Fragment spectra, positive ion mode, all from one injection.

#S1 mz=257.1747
81.071; 404 C6H9+
83.086; 226 C6H11+
95.086; 511 C7H11+
105.071; 215 C8H9+
109.102; 328 C8H13+
121.102; 236 C9H13+
123.117; 422 C9H15+
133.101; 338 C10H13+
147.117; 221 C11H15+
151.075; 232
161.096; 419 C11H13O+
169.101; 235 C13H13+
175.148; 432 C13H19+
197.133; 331
203.143; 1000 C14H19O+
211.149; 319
239.106; 356
239.143; 332
Annotation: Likely formula C14H24O4 ([M+H]+, ion C14H25O4+). Observed at 599 s.

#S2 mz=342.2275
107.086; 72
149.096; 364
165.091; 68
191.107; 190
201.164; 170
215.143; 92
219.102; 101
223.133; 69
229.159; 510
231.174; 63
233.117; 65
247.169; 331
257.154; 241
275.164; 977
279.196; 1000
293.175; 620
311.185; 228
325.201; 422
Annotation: Likely formula C18H28O5 ([M+NH4]+, ion C18H32NO5+). Observed at 599 s.

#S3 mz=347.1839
81.071; 1000 C6H9+
83.086; 586 C6H11+
95.086; 464 C7H11+
99.081; 808 C6H11O+
107.086; 400 C8H11+
109.102; 316 C8H13+
121.102; 492 C9H13+
145.101; 346 C11H13+
157.101; 340 C12H13+
171.117; 338 C13H15+
213.128; 292 C15H17O+
227.143; 347 C16H19O+
255.138; 394
269.154; 406 C18H21O2+
287.165; 397 C18H23O3+
315.159; 477
329.212; 421
347.183; 986 precursor
Annotation: Ion formula probably C18H28NaO5+. This scan alone may not settle the call. Observed at 600 s.

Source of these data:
Source given for the study: environmental samples
Acquired on: Q Exactive
Preparation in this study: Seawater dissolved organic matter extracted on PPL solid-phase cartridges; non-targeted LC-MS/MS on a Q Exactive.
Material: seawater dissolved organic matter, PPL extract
Extract: PPL solid-phase extraction
Setting: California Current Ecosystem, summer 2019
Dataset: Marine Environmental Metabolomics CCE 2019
